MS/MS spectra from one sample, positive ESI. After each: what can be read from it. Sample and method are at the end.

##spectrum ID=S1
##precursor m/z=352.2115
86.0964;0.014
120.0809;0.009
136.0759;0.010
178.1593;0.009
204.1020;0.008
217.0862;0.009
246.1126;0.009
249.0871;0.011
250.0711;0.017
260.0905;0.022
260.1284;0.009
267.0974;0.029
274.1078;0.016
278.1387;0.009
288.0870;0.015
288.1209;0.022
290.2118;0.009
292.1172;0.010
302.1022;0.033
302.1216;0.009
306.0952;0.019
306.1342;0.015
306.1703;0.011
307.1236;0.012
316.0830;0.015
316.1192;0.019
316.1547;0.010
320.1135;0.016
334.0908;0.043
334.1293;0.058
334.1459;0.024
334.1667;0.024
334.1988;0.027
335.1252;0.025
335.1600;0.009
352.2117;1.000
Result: Ion formula probably C19H30NO5+. This ion alone may not settle the call. Retention time: 7.8 min.

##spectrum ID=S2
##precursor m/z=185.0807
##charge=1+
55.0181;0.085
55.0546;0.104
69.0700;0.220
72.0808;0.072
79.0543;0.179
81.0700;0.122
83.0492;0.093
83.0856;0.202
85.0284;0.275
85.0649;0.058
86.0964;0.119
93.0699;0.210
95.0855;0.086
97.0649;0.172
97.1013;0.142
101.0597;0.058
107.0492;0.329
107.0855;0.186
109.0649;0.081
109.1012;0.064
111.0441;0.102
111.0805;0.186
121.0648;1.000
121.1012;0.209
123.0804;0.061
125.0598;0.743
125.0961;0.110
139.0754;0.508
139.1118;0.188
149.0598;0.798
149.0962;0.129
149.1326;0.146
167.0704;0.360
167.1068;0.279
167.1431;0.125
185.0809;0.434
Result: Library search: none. Formula: undetermined. Neutral losses: 2 H2O to 149.0598, CH2O2 to 139.0754, C2H4O2 to 125.0598, CH2O2 + H2O to 121.0648. Small ions: 167.0704 C9H11O3+, 139.0754 C8H11O2+, 125.0961 C8H13O+, 125.0598 C7H9O2+, 123.0804 C8H11O+, 121.0648 C8H9O+, 111.0805 C7H11O+, 111.0441 C6H7O2+, 109.1012 C8H13+, 109.0649 C7H9O+, 107.0855 C8H11+, 107.0492 C7H7O+, 101.0597 C5H9O2+, 97.1013 C7H13+, 97.0649 C6H9O+, 95.0855 C7H11+, 93.0699 C7H9+, 85.0649 C5H9O+, 85.0284 C4H5O2+, 83.0856 C6H11+, 83.0492 C5H7O+, 81.0700 C6H9+, 79.0543 C6H7+, 69.0700 C5H9+, 55.0546 C4H7+, 55.0181 C3H3O+. Retention time: 7.8 min.

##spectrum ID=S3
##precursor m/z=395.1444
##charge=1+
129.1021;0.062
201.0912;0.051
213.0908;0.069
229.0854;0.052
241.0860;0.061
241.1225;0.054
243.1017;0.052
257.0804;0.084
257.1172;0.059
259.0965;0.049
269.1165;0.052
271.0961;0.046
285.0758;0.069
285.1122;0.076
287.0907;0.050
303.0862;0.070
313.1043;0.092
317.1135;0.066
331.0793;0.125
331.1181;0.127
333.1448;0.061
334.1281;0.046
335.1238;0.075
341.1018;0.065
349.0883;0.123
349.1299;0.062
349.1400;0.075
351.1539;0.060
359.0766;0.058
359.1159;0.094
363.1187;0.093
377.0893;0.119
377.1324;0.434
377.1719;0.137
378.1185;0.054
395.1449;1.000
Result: C18H23N2O8+; most likely C18H22N2O8 as [M+H]+. No structure assigned. A better scan would help confirm this. Retention time: 7.8 min.
Fragment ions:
  129.1021 = C6H13N2O+
  201.0912 = C13H13O2+
  213.0908 = C14H13O2+
  229.0854 = C14H13O3+
  241.0860 = C15H13O3+
  241.1225 = C16H17O2+
  243.1017 = C15H15O3+
  257.0804 = C15H13O4+
  257.1172 = C16H17O3+
  259.0965 = C15H15O4+
  269.1165 = C17H17O3+
  271.0961 = C16H15O4+
  285.0758 = C16H13O5+
  285.1122 = C17H17O4+
  287.0907 = C16H15O5+
  303.0862 = C16H15O6+ (loss of C2H8N2O2)
  317.1135 = C16H17N2O5+ (loss of C2H6O3)
  333.1448 = C17H21N2O5+ (loss of CH2O3)
  334.1281 = C17H20NO6+ (loss of CH3NO2)
  335.1238 = C16H19N2O6+ (loss of C2H4O2)
  349.1400 = C17H21N2O6+ (loss of CH2O2)
  363.1187 = C17H19N2O7+ (loss of CH4O)
  378.1185 = C18H20NO8+ (loss of NH3)
  395.1449 = precursor

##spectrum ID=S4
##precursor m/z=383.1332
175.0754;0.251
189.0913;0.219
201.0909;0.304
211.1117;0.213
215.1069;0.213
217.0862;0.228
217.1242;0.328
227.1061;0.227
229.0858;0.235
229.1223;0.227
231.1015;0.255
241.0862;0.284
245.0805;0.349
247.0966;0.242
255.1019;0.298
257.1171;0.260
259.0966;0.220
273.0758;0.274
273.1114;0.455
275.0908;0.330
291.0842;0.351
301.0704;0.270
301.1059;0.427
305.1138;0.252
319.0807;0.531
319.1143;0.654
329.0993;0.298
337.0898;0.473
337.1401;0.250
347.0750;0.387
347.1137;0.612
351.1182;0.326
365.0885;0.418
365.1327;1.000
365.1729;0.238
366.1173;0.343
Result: C18H23O9+; most likely C18H22O9 as [M+H]+. No structure assigned. Retention time: 7.8 min.
Fragment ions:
  175.0754 = C11H11O2+
  189.0913 = C12H13O2+
  201.0909 = C13H13O2+
  211.1117 = C15H15O+
  215.1069 = C14H15O2+
  217.0862 = C13H13O3+
  227.1061 = C15H15O2+
  229.0858 = C14H13O3+
  229.1223 = C15H17O2+
  231.1015 = C14H15O3+
  241.0862 = C15H13O3+
  245.0805 = C14H13O4+
  247.0966 = C14H15O4+
  255.1019 = C16H15O3+
  257.1171 = C16H17O3+
  259.0966 = C15H15O4+
  273.0758 = C15H13O5+
  273.1114 = C16H17O4+
  275.0908 = C15H15O5+
  301.0704 = C16H13O6+ (loss of C2H10O3)
  319.0807 = C16H15O7+ (loss of C2H8O2)
  347.1137 = C18H19O7+ (loss of 2 H2O)

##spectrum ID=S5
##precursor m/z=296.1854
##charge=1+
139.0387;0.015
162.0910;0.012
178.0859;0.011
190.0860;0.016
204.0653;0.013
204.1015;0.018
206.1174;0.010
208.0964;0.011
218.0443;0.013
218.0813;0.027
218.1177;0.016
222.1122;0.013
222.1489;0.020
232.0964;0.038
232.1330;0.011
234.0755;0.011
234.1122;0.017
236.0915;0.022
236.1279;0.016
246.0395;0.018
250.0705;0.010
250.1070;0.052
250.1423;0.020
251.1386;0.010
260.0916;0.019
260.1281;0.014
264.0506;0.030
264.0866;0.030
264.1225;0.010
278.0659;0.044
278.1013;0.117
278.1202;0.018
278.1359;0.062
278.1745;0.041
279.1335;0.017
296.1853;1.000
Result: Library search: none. Formula: undetermined. Neutral losses: H2O to 278.1745. Small ions: 162.0910 C10H12NO+, 139.0387 C7H7O3+. Retention time: 7.8 min.

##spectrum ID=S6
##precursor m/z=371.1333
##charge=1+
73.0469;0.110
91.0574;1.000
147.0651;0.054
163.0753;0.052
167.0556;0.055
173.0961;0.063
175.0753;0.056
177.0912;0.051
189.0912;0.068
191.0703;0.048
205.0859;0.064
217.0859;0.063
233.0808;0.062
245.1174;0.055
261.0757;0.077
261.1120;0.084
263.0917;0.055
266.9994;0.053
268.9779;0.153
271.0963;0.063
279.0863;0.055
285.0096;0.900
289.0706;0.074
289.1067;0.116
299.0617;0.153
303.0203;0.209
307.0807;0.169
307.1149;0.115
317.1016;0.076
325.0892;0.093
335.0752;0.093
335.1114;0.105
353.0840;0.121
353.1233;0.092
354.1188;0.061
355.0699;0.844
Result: Reads as siloxane background ion. Retention time: 7.8 min.

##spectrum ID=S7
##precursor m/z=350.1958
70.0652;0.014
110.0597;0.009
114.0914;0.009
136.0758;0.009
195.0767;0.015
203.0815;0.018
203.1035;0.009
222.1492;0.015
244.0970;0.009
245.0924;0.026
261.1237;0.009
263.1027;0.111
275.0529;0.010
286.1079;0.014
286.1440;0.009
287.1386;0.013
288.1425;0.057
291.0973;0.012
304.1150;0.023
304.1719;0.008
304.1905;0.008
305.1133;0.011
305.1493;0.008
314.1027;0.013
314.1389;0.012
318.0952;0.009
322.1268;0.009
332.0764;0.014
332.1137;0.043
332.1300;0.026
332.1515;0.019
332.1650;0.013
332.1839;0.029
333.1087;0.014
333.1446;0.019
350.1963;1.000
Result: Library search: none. Formula: undetermined. Small ions: 136.0758 C8H10NO+, 114.0914 C6H12NO+, 110.0597 C6H8NO+, 70.0652 C4H8N+. Retention time: 7.8 min.

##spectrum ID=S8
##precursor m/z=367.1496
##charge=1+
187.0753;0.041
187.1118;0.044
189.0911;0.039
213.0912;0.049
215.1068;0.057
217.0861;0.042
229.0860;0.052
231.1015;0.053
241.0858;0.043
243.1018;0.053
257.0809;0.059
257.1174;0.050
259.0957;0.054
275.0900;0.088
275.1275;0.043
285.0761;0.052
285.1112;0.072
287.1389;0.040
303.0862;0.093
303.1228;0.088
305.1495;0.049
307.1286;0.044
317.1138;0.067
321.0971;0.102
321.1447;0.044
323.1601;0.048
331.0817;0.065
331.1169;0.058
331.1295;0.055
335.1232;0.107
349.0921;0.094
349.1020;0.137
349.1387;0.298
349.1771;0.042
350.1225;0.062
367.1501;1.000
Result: Ion formula probably C17H23N2O7+. Retention time: 7.8 min.
Fragment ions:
  187.0753 = C12H11O2+
  187.1118 = C13H15O+
  189.0911 = C12H13O2+
  213.0912 = C14H13O2+
  215.1068 = C14H15O2+
  217.0861 = C13H13O3+
  229.0860 = C14H13O3+
  231.1015 = C14H15O3+
  241.0858 = C15H13O3+
  243.1018 = C15H15O3+
  257.0809 = C15H13O4+
  257.1174 = C16H17O3+
  259.0957 = C15H15O4+
  275.1275 = C16H19O4+ (loss of CH4N2O3)
  285.0761 = C16H13O5+ (loss of CH10N2O2)
  287.1389 = C16H19N2O3+ (loss of CH4O4)
  303.0862 = C16H15O6+ (loss of CH8N2O)
  305.1495 = C16H21N2O4+ (loss of CH2O3)
  307.1286 = C15H19N2O5+ (loss of C2H4O2)
  317.1138 = C16H17N2O5+ (loss of CH6O2)
  321.0971 = C16H17O7+ (loss of CH6N2)
  321.1447 = C16H21N2O5+ (loss of CH2O2)
  323.1601 = C16H23N2O5+ (loss of CO2)
  331.1295 = C17H19N2O5+ (loss of 2 H2O)
  335.1232 = C16H19N2O6+ (loss of CH4O)
  349.1387 = C17H21N2O6+ (loss of H2O)
  367.1501 = precursor

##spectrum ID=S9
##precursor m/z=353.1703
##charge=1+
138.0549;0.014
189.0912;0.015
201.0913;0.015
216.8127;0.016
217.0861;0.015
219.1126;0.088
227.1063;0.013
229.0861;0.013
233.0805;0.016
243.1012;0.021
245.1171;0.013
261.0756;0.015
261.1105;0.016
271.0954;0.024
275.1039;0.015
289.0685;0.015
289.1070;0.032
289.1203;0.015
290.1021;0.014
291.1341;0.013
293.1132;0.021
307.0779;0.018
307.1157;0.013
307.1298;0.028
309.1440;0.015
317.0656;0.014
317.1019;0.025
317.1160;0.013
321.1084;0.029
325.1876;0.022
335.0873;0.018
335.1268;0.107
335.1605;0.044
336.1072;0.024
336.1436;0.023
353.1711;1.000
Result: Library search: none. Formula: undetermined. Neutral losses: NH3 to 336.1436, H2O to 335.1605, C2H6O to 307.1298. Small ions: 138.0549 C7H8NO2+. Retention time: 7.7 min.

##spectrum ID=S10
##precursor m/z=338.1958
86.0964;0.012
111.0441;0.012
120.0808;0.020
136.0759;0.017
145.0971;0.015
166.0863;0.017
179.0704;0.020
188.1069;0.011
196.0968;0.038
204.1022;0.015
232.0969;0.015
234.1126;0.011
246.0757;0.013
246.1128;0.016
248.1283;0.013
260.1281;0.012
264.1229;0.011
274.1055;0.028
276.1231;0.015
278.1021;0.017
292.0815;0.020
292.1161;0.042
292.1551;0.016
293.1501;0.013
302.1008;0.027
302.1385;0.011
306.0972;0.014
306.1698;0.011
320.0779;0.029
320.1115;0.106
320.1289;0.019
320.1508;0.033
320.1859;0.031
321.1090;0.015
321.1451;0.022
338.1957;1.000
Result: Composition C18H28NO5+; not identified further. This ion alone may not settle the call. Retention time: 7.8 min.

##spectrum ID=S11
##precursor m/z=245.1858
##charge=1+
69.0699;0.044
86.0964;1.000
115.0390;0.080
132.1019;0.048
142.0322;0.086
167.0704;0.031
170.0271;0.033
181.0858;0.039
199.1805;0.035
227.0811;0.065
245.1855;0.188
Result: C12H25N2O3+; most likely C12H24N2O3 as [M+H]+. No structure assigned. Likely class: Carboxylic acids and derivatives. Retention time: 7.8 min.
Candidates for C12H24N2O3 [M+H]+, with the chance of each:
  Leucylleucine, CC(C)CC(N)C(=O)NC(CC(C)C)C(=O)O, p=30%
  H-Leu-Ile-OH, CCC(C)C(NC(=O)C(N)CC(C)C)C(=O)O, p=4%
  H-Ile-Leu-OH, CCC(C)C(N)C(=O)NC(CC(C)C)C(=O)O, p=3%
  other, p=63%
Fragment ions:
  69.0699 = C5H9+
  86.0964 = C5H12N+
  115.0390 = C5H7O3+
  132.1019 = C6H14NO2+
  245.1855 = precursor

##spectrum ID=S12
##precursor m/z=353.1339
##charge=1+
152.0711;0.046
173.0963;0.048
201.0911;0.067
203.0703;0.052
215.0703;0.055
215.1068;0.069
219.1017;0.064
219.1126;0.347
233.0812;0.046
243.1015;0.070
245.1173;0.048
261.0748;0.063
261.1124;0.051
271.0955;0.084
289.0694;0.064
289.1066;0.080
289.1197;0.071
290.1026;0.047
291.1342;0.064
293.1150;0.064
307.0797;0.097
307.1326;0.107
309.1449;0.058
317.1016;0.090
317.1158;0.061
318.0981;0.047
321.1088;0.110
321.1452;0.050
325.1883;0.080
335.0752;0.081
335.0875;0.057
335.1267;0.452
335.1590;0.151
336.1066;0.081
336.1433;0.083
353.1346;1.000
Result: Ion formula probably C16H21N2O7+. A better scan would help confirm this. Retention time: 7.7 min.

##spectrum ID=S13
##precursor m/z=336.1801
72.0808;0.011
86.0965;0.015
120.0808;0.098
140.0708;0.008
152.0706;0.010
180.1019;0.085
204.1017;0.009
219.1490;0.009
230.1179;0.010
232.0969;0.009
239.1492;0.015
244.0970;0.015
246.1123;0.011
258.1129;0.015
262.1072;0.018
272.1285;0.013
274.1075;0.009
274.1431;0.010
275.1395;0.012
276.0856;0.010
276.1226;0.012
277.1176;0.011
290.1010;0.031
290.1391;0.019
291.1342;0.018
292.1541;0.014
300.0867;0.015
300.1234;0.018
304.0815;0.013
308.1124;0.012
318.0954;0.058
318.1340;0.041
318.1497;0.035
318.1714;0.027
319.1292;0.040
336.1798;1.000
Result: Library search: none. Formula: undetermined. Neutral losses: C2H6O to 290.1391. Small ions: 152.0706 C8H10NO2+, 140.0708 C7H10NO2+, 120.0808 C8H10N+, 86.0965 C5H12N+, 72.0808 C4H10N+. Retention time: 7.7 min.

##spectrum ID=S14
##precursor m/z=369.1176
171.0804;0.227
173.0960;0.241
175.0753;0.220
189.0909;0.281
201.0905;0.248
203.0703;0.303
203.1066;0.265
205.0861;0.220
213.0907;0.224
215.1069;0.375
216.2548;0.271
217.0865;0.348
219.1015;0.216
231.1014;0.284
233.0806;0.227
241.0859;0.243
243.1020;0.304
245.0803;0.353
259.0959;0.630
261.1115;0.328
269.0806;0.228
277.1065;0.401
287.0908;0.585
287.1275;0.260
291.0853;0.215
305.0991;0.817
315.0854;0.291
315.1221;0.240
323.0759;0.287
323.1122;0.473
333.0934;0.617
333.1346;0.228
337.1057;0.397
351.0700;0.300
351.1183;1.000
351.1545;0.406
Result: Composition C17H21O9+; not identified further. Retention time: 7.8 min.
Fragment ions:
  171.0804 = C12H11O+
  173.0960 = C12H13O+
  175.0753 = C11H11O2+
  189.0909 = C12H13O2+
  201.0905 = C13H13O2+
  203.0703 = C12H11O3+
  203.1066 = C13H15O2+
  205.0861 = C12H13O3+
  213.0907 = C14H13O2+
  215.1069 = C14H15O2+
  217.0865 = C13H13O3+
  219.1015 = C13H15O3+
  231.1014 = C14H15O3+
  233.0806 = C13H13O4+
  241.0859 = C15H13O3+
  243.1020 = C15H15O3+
  245.0803 = C14H13O4+
  259.0959 = C15H15O4+
  261.1115 = C15H17O4+
  269.0806 = C16H13O4+
  277.1065 = C15H17O5+ (loss of C2H4O4)
  287.0908 = C16H15O5+ (loss of CH6O4)
  323.0759 = C15H15O8+ (loss of C2H6O)
  323.1122 = C16H19O7+ (loss of CH2O2)

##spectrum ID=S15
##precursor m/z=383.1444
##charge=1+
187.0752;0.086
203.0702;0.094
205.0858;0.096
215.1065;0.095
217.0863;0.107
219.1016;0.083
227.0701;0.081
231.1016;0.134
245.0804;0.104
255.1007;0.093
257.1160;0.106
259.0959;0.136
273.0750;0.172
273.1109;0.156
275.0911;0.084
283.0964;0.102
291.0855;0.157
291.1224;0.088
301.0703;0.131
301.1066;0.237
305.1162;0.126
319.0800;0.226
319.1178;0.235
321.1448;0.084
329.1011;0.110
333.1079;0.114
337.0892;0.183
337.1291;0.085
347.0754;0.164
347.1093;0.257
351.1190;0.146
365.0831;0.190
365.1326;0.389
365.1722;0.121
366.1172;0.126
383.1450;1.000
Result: Ion formula probably C17H23N2O8+. A better scan would help confirm this. Retention time: 7.8 min.

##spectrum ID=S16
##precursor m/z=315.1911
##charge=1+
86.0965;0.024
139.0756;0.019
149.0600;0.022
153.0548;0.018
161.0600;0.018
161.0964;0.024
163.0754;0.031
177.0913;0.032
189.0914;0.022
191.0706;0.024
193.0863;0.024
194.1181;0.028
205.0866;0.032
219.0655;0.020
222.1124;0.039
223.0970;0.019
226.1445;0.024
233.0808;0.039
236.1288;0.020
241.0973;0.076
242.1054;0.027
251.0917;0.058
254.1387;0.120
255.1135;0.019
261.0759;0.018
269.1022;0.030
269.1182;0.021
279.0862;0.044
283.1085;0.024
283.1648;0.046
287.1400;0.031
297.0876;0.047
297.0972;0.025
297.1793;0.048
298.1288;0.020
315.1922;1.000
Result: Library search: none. Formula: undetermined. Neutral losses: CH4O to 283.1648. Small ions: 153.0548 C8H9O3+, 139.0756 C8H11O2+, 86.0965 C5H12N+. Retention time: 7.8 min.

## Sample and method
Source given for the study: environmental samples
Preparation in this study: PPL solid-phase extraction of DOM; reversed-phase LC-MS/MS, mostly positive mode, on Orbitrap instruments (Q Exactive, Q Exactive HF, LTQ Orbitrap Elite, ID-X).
This injection: material: marine dissolved organic matter, PPL extract; extract: PPL solid-phase extraction; method: laboratory 24
Project: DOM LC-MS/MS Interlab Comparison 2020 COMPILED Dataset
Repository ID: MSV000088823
